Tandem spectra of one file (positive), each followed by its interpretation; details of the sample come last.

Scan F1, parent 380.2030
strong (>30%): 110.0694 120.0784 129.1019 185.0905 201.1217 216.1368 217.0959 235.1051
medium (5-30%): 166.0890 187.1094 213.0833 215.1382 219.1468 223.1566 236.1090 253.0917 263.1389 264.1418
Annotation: By mass alone: 129.1019 C6H13N2O+. No formula scored well. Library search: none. RT 190 s.

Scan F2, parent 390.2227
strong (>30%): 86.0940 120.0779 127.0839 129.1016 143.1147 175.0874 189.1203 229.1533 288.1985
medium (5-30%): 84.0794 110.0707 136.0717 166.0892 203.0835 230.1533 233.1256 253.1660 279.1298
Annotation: By mass alone: 129.1016 C6H13N2O+, 84.0794 C5H10N+. Often a marker: 84.0794 (lysine or pipecolate immonium); isomers are possible. No formula scored well. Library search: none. RT 191 s.

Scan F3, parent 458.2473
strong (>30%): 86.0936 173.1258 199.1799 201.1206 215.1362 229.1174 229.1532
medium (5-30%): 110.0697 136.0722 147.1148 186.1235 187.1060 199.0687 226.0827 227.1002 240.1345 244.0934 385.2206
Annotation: By mass alone: 110.0697 C5H8N3+. Often a marker: 110.0697 (histidine immonium); isomers are possible. No formula scored well. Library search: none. RT 191 s.

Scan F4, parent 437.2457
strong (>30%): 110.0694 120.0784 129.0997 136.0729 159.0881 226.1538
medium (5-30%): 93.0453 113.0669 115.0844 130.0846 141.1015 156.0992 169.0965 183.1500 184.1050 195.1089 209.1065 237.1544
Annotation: By mass alone: 141.1015 C7H13N2O+, 115.0844 C5H11N2O+. No formula scored well. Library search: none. RT 191 s.

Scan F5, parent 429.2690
strong (>30%): 101.0695 [C4H9N2O+] 110.0695 [C5H8N3+] 129.1003 [C6H13N2O+] 159.0900 [C10H11N2+] 173.1268 [C8H17N2O2+] 201.1208 [C9H17N2O3+] 215.1368 [C10H19N2O3+] 229.1524 [C11H21N2O3+]
medium (5-30%): 84.0413 86.0957 [C5H12N+] 142.1221 [C8H16NO+] 183.1135 186.1221 [C8H16N3O2+] 187.1444 197.1312 [C15H17+] 200.1387 226.1209 [C15H16NO+] 252.1053
Annotation: Composition C20H37N4O6+; not identified further. A better scan would help confirm this. Estimated probability 0.94. RT 192 s.

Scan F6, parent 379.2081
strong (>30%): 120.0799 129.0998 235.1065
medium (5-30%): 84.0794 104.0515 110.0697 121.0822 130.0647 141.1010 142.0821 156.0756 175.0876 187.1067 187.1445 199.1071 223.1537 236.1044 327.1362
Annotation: By mass alone: 130.0647 C9H8N+, 120.0799 C8H10N+, 110.0697 C5H8N3+, 84.0794 C5H10N+. Often a marker: 130.0647 (indole methylene), 120.0799 (phenylalanine immonium), 110.0697 (histidine immonium); isomers are possible. Formula candidates: C17H27N6O4+ (78% of fragment height). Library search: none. RT 193 s.

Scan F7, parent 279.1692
strong (>30%): 103.0531 [C8H7+ loss of C7H16N2O3] 120.0787 [C8H10N+ loss of C7H13NO3]
medium (5-30%): 85.0756 [C4H9N2+ loss of C11H14O3] 86.0957 [C5H12N+ loss of C10H11NO3] 93.0683 [C7H9+ loss of C8H14N2O3] 104.0545 112.0865 121.0814 130.0623 136.0806 146.0613 170.0595 197.1042 [C13H13N2+ loss of C2H10O3] 233.0809
weak (<5%): 77.0388 [C6H5+] 91.0529 [C7H7+ loss of C8H16N2O3] 128.0491 [C9H6N+ loss of C6H17NO3] 172.0576
Annotation: C15H23N2O3+; most likely C15H22N2O3 as [M+H]+. No structure assigned. A better scan would help confirm this. Estimated probability 0.83. RT 194 s.
Chance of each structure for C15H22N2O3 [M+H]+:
13% H-Phe-Leu-OH, CC(C)CC(NC(=O)C(N)Cc1ccccc1)C(=O)O
7% Phenylalanylisoleucine, CCC(C)C(NC(=O)C(N)Cc1ccccc1)C(=O)O
80% something else

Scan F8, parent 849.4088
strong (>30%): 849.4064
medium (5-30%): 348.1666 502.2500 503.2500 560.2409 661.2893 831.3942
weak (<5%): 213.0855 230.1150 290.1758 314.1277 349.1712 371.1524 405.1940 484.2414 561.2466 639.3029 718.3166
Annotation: Mass differences fit H2O to 831.3942. No formula scored well. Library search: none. RT 194 s.

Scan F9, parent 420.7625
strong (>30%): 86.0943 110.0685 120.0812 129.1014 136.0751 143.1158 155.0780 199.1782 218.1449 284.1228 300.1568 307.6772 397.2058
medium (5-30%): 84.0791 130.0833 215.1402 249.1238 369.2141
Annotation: By mass alone: 136.0751 C8H10NO+, 84.0791 C5H10N+. Often a marker: 136.0751 (tyrosine immonium), 84.0791 (lysine or pipecolate immonium); isomers are possible. No formula scored well. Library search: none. RT 194 s.

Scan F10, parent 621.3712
strong (>30%): 207.1231 [C10H15N4O+] 215.1415 [C15H19O+] 233.1633 [C14H21N2O+] 235.1164 437.2467 621.3693 [C29H49N8O7+ (precursor)]
medium (5-30%): 166.0576 201.1221 [C9H17N2O3+] 228.1344 229.1483 241.0861 243.1328 258.1444 [C12H16N7+] 263.1389 419.2361 438.2514 490.2812 [C19H38N8O7+•] 619.3335
Annotation: C29H49N8O7+; most likely C29H48N8O7 as [M+H]+. No structure assigned. Estimated probability 0.88. RT 195 s.

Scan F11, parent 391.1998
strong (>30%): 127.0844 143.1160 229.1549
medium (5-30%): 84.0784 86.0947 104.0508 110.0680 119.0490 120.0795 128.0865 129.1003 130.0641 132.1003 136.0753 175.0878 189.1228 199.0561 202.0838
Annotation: By mass alone: 136.0753 C8H10NO+, 130.0641 C9H8N+, 120.0795 C8H10N+, 86.0947 C5H12N+. Often a marker: 136.0753 (tyrosine immonium), 120.0795 (phenylalanine immonium), 86.0947 (leucine or isoleucine immonium); isomers are possible. No formula scored well. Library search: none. RT 195 s.

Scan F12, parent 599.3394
strong (>30%): 155.0803 [C7H11N2O2+] 284.1228 369.2135 [C19H31NO6+•] 397.2064 [C18H29N4O6+] 486.2575 [C26H36N3O6+ loss of CH11N3O3] 599.3393 [C27H47N6O9+ (precursor)]
medium (5-30%): 129.1019 [C6H13N2O+] 183.1491 211.1436 [C11H19N2O2+] 215.1378 [C10H19N2O3+] 223.1037 229.1555 [C16H21O+] 256.1256 268.1667 [C18H22NO+] 299.1677 398.2151 [C20H32NO7+] 487.2531 [C25H35N4O6+ loss of C2H12N2O3] 510.2849 [C24H40N5O7+ loss of C3H7NO2]
Annotation: C27H47N6O9+; most likely C27H46N6O9 as [M+H]+. No structure assigned. Estimated probability 0.79. RT 195 s.

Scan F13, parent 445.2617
strong (>30%): 110.0687 120.0783 129.0998 136.0733 159.0910 [C10H11N2+] 182.0804 [C9H12NO3+] 215.1359 [C10H19N2O3+] 221.1317 [C17H17+] 229.1539 [C11H21N2O3+] 243.1312 [C11H19N2O4+] 275.1219 [C11H19N2O6+ loss of C9H18N2O] 324.1439
medium (5-30%): 165.0539 [C9H9O3+] 187.1063 [C8H15N2O3+] 239.1151 [C15H15N2O+] 242.1512 [C16H20NO+] 269.1613 [C17H21N2O+ loss of C3H16N2O6] 287.1722 [C17H23N2O2+ loss of C3H14N2O5]
Annotation: C20H37N4O7+; most likely C20H36N4O7 as [M+H]+. No structure assigned. A better scan would help confirm this. Estimated probability 0.82. RT 196 s.

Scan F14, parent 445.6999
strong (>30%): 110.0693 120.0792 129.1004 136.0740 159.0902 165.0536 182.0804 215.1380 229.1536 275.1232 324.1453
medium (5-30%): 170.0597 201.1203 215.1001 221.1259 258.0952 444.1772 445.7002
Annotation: By mass alone: 159.0902 C10H11N2+, 120.0792 C8H10N+. Often a marker: 159.0902 (tryptophan immonium), 120.0792 (phenylalanine immonium); isomers are possible. No formula scored well. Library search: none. RT 197 s.

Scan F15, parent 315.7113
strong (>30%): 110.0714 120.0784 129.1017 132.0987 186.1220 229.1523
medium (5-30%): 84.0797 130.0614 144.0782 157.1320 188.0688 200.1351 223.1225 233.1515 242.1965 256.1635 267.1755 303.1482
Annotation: By mass alone: 84.0797 C5H10N+. Often a marker: 84.0797 (lysine or pipecolate immonium); isomers are possible. No formula scored well. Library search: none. RT 197 s.

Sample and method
Source: Homo sapiens
Mass spectrometer: maXis
This injection: method: Bruker maXis Impact II, C18 reversed-phase LC-MS/MS; extract: ethyl acetate and methanol; material: sputum; clinical group: cystic fibrosis
Study: Longitudinal CF Sputum Samples
Tags: Cystic Fibrosis
